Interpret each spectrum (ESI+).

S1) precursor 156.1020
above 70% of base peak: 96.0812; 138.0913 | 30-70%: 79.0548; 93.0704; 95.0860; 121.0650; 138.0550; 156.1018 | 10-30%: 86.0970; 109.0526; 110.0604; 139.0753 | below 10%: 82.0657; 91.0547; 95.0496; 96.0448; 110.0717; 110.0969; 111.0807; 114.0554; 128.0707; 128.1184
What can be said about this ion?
C8H14NO2+; most likely C8H13NO2 as [M+H]+. No structure assigned. Retention 4.7 min.
Peaks: 79.0548: C6H7+ (loss of C2H7NO2); 82.0657: C5H8N+ (loss of C3H6O2); 86.0970: C5H12N+ (loss of C3H2O2); 91.0547: C7H7+ (loss of CH7NO2); 93.0704: C7H9+ (loss of CH5NO2); 95.0496: C6H7O+ (loss of C2H7NO); 95.0860: C7H11+ (loss of CH3NO2); 96.0448: C5H6NO+ (loss of C3H8O); 96.0812: C6H10N+ (loss of C2H4O2); 109.0526: C6H7NO+•; 110.0604: C6H8NO+ (loss of C2H6O); 110.0969: C7H12N+ (loss of CH2O2); 114.0554: C5H8NO2+ (loss of C3H6); 121.0650: C8H9O+ (loss of H2O + NH3); 138.0913: C8H12NO+ (loss of H2O); 139.0753: C8H11O2+ (loss of NH3); 156.1018: C8H14NO2+ precursor

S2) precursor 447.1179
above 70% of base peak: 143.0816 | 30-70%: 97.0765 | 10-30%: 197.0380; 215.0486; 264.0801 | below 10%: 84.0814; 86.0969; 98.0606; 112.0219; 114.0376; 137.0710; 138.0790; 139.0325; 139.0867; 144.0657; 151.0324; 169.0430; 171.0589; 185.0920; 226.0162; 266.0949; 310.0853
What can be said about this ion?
Tentatively Cephamycin C, COC1(NC(=O)CCCC(N)C(=O)O)C(=O)N2C(C(=O)O)=C(COC(N)=O)CSC21 (C16H22N4O9S, [M+H]+). Retention 4.8 min.
Peaks: 84.0814: C5H10N+; 97.0765: C5H9N2+; 98.0606: C5H8NO+; 137.0710: C7H9N2O+; 143.0816: C6H11N2O2+; 144.0657: C6H10NO3+; 151.0324: C7H7N2S+; 169.0430: C7H9N2OS+; 171.0589: C7H11N2OS+; 185.0920: C8H13N2O3+; 264.0801: C12H14N3O2S+; 310.0853: C13H16N3O4S+
Chance of each structure for C16H22N4O9S [M+H]+: Cephamycin C, COC1(NC(=O)CCCC(N)C(=O)O)C(=O)N2C(C(=O)O)=C(COC(N)=O)CSC21, p=0.69; not listed, p=0.31

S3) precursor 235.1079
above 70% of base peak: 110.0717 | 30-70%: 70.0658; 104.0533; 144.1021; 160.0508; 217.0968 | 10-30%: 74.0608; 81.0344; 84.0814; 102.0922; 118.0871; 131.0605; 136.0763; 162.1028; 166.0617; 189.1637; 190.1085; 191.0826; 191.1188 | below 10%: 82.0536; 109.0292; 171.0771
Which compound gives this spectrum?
Ion formula C12H15N2O3+; adduct and structure open. A better scan would help confirm this. Retention 4.8 min.

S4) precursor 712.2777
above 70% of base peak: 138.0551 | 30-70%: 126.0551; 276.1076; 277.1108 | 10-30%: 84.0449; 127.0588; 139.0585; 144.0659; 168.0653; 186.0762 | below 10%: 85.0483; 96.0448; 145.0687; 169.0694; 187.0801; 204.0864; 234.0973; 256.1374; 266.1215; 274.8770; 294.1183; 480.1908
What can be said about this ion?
By mass alone: 168.0653 C8H10NO3+, 144.0659 C6H10NO3+, 138.0551 C7H8NO2+, 126.0551 C6H8NO2+, 96.0448 C5H6NO+, 84.0449 C4H6NO+. Often a marker: 84.0449 (glutamate or glutamine fragment); isomers are possible. Retention 4.8 min.

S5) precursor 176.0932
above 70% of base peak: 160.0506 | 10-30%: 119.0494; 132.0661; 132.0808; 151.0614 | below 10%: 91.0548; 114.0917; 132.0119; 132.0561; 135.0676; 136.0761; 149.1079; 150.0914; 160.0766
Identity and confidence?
Best ion formula, uncertain: C8H10N5+. This spectrum alone may not be enough to confirm it. Much of the strong signal is not assigned to this ion. Retention 4.9 min.

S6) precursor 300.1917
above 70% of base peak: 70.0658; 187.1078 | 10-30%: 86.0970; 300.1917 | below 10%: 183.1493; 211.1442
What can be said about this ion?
C14H26N3O4+; most likely C14H25N3O4 as [M+H]+. No structure assigned. Retention 4.9 min.
Peaks: 70.0658: C4H8N+; 86.0970: C5H12N+; 183.1493: C10H19N2O+; 187.1078: C8H15N2O3+; 211.1442: C11H19N2O2+ (loss of C3H7NO2); 300.1917: C14H26N3O4+ precursor
Chance of each structure for C14H25N3O4 [M+H]+: Ile-Pro-Ala, CCC(C)C(N)C(=O)N1CCCC1C(=O)NC(C)C(=O)O, p=0.16; Leu-Pro-Ala, CC(C)CC(N)C(=O)N1CCCC1C(=O)NC(C)C(=O)O, p=0.11; not listed, p=0.73

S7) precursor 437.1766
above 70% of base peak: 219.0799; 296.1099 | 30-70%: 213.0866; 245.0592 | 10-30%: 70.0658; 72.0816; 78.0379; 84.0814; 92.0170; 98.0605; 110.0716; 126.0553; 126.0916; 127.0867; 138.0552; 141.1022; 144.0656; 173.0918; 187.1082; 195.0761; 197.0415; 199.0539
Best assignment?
[M+H]+ of C17H28N2O11; a weak lead is (NAG)(anMUR)-None, CC(=O)NC1C(OC2C3COC(O3)C(N)C2OC(C)C(=O)O)OC(CO)C(O)C1O or something close to it. A better scan would help confirm this. Retention 4.9 min.
Peaks: 70.0658: C4H8N+; 72.0816: C4H10N+; 84.0814: C5H10N+; 98.0605: C5H8NO+; 126.0553: C6H8NO2+; 126.0916: C7H12NO+; 127.0867: C6H11N2O+; 138.0552: C7H8NO2+; 141.1022: C7H13N2O+; 144.0656: C6H10NO3+; 173.0918: C7H13N2O3+; 187.1082: C8H15N2O3+; 195.0761: C9H11N2O3+; 197.0415: C4H9N2O7+; 213.0866: C9H13N2O4+; 219.0799: C16H11O+
Chance of each structure for C17H28N2O11 [M+H]+: (NAG)(anMUR)-None, CC(=O)NC1C(OC2C3COC(O3)C(N)C2OC(C)C(=O)O)OC(CO)C(O)C1O, p=0.16; not listed, p=0.84

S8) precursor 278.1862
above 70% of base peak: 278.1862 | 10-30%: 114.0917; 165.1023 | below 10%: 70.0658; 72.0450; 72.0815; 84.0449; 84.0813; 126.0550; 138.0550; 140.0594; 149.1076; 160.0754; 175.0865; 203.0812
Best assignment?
Best ion formula, uncertain: C15H24N3O2+. Retention 4.9 min.
Peaks: 70.0658: C4H8N+; 72.0450: C3H6NO+; 72.0815: C4H10N+; 84.0813: C5H10N+; 114.0917: C6H12NO+; 126.0550: C6H8NO2+; 138.0550: C7H8NO2+; 149.1076: C9H13N2+; 165.1023: C9H13N2O+; 278.1862: C15H24N3O2+ precursor

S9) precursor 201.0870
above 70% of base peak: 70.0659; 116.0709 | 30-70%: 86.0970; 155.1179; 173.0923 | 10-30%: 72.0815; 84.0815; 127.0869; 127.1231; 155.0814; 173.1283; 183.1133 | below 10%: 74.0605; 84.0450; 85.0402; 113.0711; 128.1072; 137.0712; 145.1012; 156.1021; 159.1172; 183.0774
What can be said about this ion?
C8H13N2O4+; most likely C8H12N2O4 as [M+H]+. No structure assigned. Class: Carboxylic acids and derivatives. Retention 4.9 min.
Peaks: 70.0659: C4H8N+; 72.0815: C4H10N+; 74.0605: C3H8NO+; 84.0450: C4H6NO+; 84.0815: C5H10N+; 85.0402: C3H5N2O+; 86.0970: C5H12N+; 113.0711: C5H9N2O+ (loss of C3H4O3); 116.0709: C5H10NO2+ (loss of C3H3NO2); 127.0869: C6H11N2O+ (loss of C2H2O3); 137.0712: C7H9N2O+ (loss of CH2O2 + H2O); 155.0814: C7H11N2O2+ (loss of CH2O2); 173.0923: C7H13N2O3+ (loss of CO); 183.0774: C8H11N2O3+ (loss of H2O)

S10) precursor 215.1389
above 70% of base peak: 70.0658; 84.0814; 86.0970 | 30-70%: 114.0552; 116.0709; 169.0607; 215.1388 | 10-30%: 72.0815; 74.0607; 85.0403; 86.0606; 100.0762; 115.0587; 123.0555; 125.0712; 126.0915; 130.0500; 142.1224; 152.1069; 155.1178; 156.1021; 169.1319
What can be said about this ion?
C10H19N2O3+; most likely C10H18N2O3 as [M+H]+. No structure assigned. Retention 5.0 min.
Peaks: 70.0658: C4H8N+; 72.0815: C4H10N+; 74.0607: C3H8NO+; 84.0814: C5H10N+; 85.0403: C3H5N2O+; 86.0606: C4H8NO+; 86.0970: C5H12N+; 100.0762: C5H10NO+; 114.0552: C5H8NO2+; 116.0709: C5H10NO2+ (loss of C5H9NO); 125.0712: C6H9N2O+ (loss of C4H10O2); 126.0915: C7H12NO+ (loss of C3H7NO2); 130.0500: C5H8NO3+ (loss of C5H11N); 142.1224: C8H16NO+ (loss of C2H3NO2); 152.1069: C9H14NO+ (loss of CH5NO2); 155.1178: C8H15N2O+ (loss of C2H4O2); 156.1021: C8H14NO2+ (loss of C2H5NO); 215.1388: C10H19N2O3+ precursor

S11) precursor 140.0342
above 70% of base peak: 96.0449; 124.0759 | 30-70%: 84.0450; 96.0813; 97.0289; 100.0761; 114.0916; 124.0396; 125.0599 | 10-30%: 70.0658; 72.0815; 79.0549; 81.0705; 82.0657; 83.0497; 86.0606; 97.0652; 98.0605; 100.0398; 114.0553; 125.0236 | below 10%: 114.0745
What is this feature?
Ion formula C6H6NO3+; adduct and structure open. A better scan would help confirm this. Much of the strong signal is not assigned to this ion. Retention 5.0 min.

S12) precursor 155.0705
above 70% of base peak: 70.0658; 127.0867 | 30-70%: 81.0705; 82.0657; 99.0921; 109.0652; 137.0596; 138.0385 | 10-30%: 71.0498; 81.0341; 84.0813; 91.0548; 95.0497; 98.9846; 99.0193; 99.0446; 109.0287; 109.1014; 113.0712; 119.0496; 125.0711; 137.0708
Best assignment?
Neutral losses: H2O to 137.0596, CH2O2 to 109.0652, CH2O2 + H2O to 91.0548, C2H2O3 to 81.0705. By mass alone: 125.0711 C6H9N2O+, 113.0712 C5H9N2O+, 109.0652 C7H9O+, 109.0287 C6H5O2+, 99.0446 C5H7O2+, 99.0193 C3H3N2O2+, 95.0497 C6H7O+, 91.0548 C7H7+, 82.0657 C5H8N+, 81.0705 C6H9+. Often a marker: 91.0548 (benzyl or tropylium); isomers are possible. Retention 5.0 min.

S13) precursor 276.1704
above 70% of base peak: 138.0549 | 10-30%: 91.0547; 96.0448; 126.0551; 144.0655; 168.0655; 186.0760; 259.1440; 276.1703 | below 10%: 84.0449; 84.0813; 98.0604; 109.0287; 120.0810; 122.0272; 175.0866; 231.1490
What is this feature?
C15H22N3O2+; most likely C15H21N3O2 as [M+H]+. No structure assigned. A better scan would help confirm this. Retention 5.0 min.
Peaks: 84.0449: C4H6NO+; 84.0813: C5H10N+; 91.0547: C7H7+; 96.0448: C5H6NO+; 98.0604: C5H8NO+; 109.0287: C6H5O2+; 120.0810: C8H10N+; 126.0551: C6H8NO2+; 138.0549: C7H8NO2+; 175.0866: C10H11N2O+; 231.1490: C14H19N2O+ (loss of CH3NO); 259.1440: C15H19N2O2+ (loss of NH3); 276.1703: C15H22N3O2+ precursor
Chance of each structure for C15H21N3O2 [M+H]+: 3-(4-aminobutyl)-6-benzylpiperazine-2,5-dione, NCCCCC1NC(=O)C(Cc2ccccc2)NC1=O, p=0.15; CC(C)(N)CC1NC(=O)C(Cc2ccccc2)NC1=O (in silico), p=0.04; not listed, p=0.81

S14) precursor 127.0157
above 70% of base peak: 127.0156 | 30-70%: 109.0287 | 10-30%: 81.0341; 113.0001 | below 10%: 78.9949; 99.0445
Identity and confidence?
Ion formula C2H8O4P+; adduct and structure open. Retention 5.1 min.

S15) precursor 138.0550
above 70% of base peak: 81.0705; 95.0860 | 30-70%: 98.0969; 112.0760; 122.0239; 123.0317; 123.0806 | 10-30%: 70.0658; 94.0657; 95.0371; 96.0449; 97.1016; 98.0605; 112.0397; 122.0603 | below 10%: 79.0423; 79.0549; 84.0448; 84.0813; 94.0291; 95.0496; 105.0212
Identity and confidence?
Ion formula C7H8NO2+; adduct and structure open. May be an in-source fragment. Much of the strong signal is not assigned to this ion. Retention 5.1 min.

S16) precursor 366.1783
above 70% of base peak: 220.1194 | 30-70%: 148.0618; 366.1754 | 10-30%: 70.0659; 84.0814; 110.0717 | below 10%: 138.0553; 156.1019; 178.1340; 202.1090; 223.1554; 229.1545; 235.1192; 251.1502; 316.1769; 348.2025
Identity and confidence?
By mass alone: 156.1019 C8H14NO2+, 148.0618 C6H6N5+, 110.0717 C5H8N3+, 84.0814 C5H10N+. Often a marker: 110.0717 (histidine immonium), 84.0814 (lysine or pipecolate immonium); isomers are possible. Retention 5.1 min.

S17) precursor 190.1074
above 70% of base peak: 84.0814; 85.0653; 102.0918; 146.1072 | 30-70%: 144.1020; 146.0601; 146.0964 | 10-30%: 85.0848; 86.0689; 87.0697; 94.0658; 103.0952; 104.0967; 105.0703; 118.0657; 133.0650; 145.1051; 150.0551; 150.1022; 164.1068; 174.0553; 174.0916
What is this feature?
Ion formula C8H16NO4+; adduct and structure open. Retention 5.1 min.

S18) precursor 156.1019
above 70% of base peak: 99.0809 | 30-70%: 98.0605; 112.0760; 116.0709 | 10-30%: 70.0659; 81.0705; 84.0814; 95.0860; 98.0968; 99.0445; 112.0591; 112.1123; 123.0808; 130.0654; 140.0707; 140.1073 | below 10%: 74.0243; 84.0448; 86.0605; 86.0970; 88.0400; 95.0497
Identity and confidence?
C8H14NO2+; most likely C8H13NO2 as [M+H]+. No structure assigned. Retention 5.1 min.
Peaks: 70.0659: C4H8N+ (loss of C4H6O2); 74.0243: C2H4NO2+ (loss of C6H10); 81.0705: C6H9+ (loss of C2H5NO2); 84.0448: C4H6NO+ (loss of C4H8O); 84.0814: C5H10N+ (loss of C3H4O2); 86.0605: C4H8NO+ (loss of C4H6O); 86.0970: C5H12N+ (loss of C3H2O2); 88.0400: C3H6NO2+ (loss of C5H8); 95.0497: C6H7O+ (loss of C2H7NO); 95.0860: C7H11+ (loss of CH3NO2); 98.0605: C5H8NO+ (loss of C3H6O); 98.0968: C6H12N+ (loss of C2H2O2); 99.0445: C5H7O2+ (loss of C3H7N); 99.0809: C6H11O+ (loss of C2H3NO); 112.0760: C6H10NO+ (loss of C2H4O); 112.1123: C7H14N+ (loss of CO2); 116.0709: C5H10NO2+ (loss of C3H4); 140.0707: C7H10NO2+ (loss of CH4)

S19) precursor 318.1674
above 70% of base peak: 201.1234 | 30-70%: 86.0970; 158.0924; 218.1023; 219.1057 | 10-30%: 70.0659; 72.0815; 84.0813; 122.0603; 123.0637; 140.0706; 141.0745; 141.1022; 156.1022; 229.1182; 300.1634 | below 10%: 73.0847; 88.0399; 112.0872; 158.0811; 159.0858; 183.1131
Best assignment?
By mass alone: 158.0924 C6H12N3O2+, 158.0811 C7H12NO3+, 156.1022 C8H14NO2+, 141.1022 C7H13N2O+, 140.0706 C7H10NO2+, 122.0603 C7H8NO+, 112.0872 C5H10N3+, 88.0399 C3H6NO2+, 86.0970 C5H12N+, 84.0813 C5H10N+. Often a marker: 86.0970 (leucine or isoleucine immonium), 84.0813 (lysine or pipecolate immonium); isomers are possible. Retention 5.2 min.

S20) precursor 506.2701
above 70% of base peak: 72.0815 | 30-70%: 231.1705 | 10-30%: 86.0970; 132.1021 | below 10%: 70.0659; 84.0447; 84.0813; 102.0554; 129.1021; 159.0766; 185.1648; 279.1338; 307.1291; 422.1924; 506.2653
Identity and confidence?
C22H40N3O10+; most likely C22H39N3O10 as [M+H]+. No structure assigned. Retention 5.2 min.
Peaks: 70.0659: C4H8N+; 72.0815: C4H10N+; 84.0447: C4H6NO+; 84.0813: C5H10N+; 86.0970: C5H12N+; 129.1021: C6H13N2O+; 132.1021: C6H14NO2+; 185.1648: C10H21N2O+; 231.1705: C11H23N2O3+

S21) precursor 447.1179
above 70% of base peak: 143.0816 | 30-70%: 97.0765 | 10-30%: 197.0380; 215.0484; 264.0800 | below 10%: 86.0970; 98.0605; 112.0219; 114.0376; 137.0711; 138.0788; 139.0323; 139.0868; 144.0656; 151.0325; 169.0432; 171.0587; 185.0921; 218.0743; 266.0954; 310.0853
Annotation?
Tentatively Cephamycin C, COC1(NC(=O)CCCC(N)C(=O)O)C(=O)N2C(C(=O)O)=C(COC(N)=O)CSC21 (C16H22N4O9S, [M+H]+). Retention 5.2 min.
Peaks: 97.0765: C5H9N2+; 98.0605: C5H8NO+; 137.0711: C7H9N2O+; 143.0816: C6H11N2O2+; 144.0656: C6H10NO3+; 151.0325: C7H7N2S+; 171.0587: C7H11N2OS+; 185.0921: C8H13N2O3+; 215.0484: C8H11N2O3S+; 264.0800: C12H14N3O2S+; 266.0954: C12H16N3O2S+; 310.0853: C13H16N3O4S+
Chance of each structure for C16H22N4O9S [M+H]+: Cephamycin C, COC1(NC(=O)CCCC(N)C(=O)O)C(=O)N2C(C(=O)O)=C(COC(N)=O)CSC21, p=0.69; not listed, p=0.31

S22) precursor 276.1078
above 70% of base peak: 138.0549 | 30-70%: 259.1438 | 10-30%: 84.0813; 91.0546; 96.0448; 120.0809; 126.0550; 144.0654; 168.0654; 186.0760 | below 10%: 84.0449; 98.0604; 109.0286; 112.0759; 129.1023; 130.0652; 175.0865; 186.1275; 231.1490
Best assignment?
[M+H-H2O]+ of C11H19NO8, probably N-Acetylmuramic Acid, CC(=O)NC1C(O)OC(CO)C(O)C1OC(C)C(=O)O. Class: Organooxygen compounds. Retention 5.2 min.
Peaks: 84.0449: C4H6NO+; 84.0813: C5H10N+; 91.0546: C7H7+; 96.0448: C5H6NO+; 98.0604: C5H8NO+; 109.0286: C6H5O2+; 120.0809: C8H10N+; 126.0550: C6H8NO2+; 138.0549: C7H8NO2+; 144.0654: C6H10NO3+; 168.0654: C8H10NO3+; 186.0760: C8H12NO4+ (loss of C3H6O3)
Chance of each structure: N-Acetylmuramic Acid, CC(=O)NC1C(O)OC(CO)C(O)C1OC(C)C(=O)O as [M+H-H2O]+, p=0.74; CC(O)=NC1C2OCC(O2)C(O)C1OC(C)C(=O)O as [M+H]+, p=0.13; not listed, p=0.13

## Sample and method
Sample origin: Streptomyces cattleya
Mass spectrometer: Q Exactive
Medium: R5A
Genotype: wild type
Extract: methanol
Data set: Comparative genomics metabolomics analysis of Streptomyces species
